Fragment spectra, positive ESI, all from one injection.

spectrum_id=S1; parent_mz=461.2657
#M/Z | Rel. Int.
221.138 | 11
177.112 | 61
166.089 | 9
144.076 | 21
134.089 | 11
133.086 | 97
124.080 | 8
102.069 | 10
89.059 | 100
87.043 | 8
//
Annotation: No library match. No confident formula. By mass alone: 144.076 C5H10N3O2+, 133.086 C6H13O3+, 89.059 C4H9O2+. Often a marker: 133.086 (polyethylene glycol unit), 89.059 (polyethylene glycol unit); isomers are possible. Eluted at 237 s.

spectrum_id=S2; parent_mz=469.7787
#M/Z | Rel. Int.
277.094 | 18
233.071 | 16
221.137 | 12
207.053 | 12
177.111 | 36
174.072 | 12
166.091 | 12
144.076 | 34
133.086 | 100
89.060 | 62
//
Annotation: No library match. No confident formula. By mass alone: 133.086 C6H13O3+, 89.060 C4H9O2+. Often a marker: 133.086 (polyethylene glycol unit), 89.060 (polyethylene glycol unit); isomers are possible. Eluted at 237 s.

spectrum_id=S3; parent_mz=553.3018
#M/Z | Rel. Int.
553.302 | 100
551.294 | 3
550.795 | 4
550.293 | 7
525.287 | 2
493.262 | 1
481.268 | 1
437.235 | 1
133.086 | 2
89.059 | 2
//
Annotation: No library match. No confident formula. By mass alone: 133.086 C6H13O3+, 89.059 C4H9O2+. Often a marker: 133.086 (polyethylene glycol unit), 89.059 (polyethylene glycol unit); isomers are possible. Eluted at 238 s.

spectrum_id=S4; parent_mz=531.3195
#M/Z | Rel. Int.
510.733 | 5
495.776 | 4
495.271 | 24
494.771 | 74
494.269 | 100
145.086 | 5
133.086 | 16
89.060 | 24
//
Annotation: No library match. No confident formula. By mass alone: 133.086 C6H13O3+, 89.060 C4H9O2+. Often a marker: 133.086 (polyethylene glycol unit), 89.060 (polyethylene glycol unit); isomers are possible. Eluted at 239 s.

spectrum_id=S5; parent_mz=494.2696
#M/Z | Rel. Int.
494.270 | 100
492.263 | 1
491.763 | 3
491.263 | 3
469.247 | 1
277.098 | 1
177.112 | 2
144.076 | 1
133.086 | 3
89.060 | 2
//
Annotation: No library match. No confident formula. By mass alone: 144.076 C5H10N3O2+, 133.086 C6H13O3+, 89.060 C4H9O2+. Often a marker: 133.086 (polyethylene glycol unit), 89.060 (polyethylene glycol unit); isomers are possible. Eluted at 239 s.

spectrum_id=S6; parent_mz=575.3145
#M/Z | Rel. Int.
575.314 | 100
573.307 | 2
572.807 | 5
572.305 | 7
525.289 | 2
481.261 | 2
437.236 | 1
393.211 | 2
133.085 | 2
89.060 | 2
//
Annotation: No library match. No confident formula. By mass alone: 133.085 C6H13O3+, 89.060 C4H9O2+. Often a marker: 133.085 (polyethylene glycol unit), 89.060 (polyethylene glycol unit); isomers are possible. Eluted at 240 s.

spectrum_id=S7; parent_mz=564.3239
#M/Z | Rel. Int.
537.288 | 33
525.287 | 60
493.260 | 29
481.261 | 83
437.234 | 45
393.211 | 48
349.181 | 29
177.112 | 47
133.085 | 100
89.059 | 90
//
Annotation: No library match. No confident formula. By mass alone: 133.085 C6H13O3+, 89.059 C4H9O2+. Often a marker: 133.085 (polyethylene glycol unit), 89.059 (polyethylene glycol unit); isomers are possible. Eluted at 241 s.

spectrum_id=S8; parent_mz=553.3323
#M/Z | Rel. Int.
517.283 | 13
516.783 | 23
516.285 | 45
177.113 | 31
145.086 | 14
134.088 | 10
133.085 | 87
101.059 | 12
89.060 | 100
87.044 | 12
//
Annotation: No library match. No confident formula. By mass alone: 145.086 C7H13O3+, 101.059 C5H9O2+, 89.060 C4H9O2+, 87.044 C4H7O2+. Often a marker: 89.060 (polyethylene glycol unit); isomers are possible. Eluted at 241 s.

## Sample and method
Source given for the study: Marine Sediment
Acquired on: impact
Sample: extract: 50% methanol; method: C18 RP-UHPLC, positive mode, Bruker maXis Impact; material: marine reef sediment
Dataset: SEED Sediment Samples Dec 2018
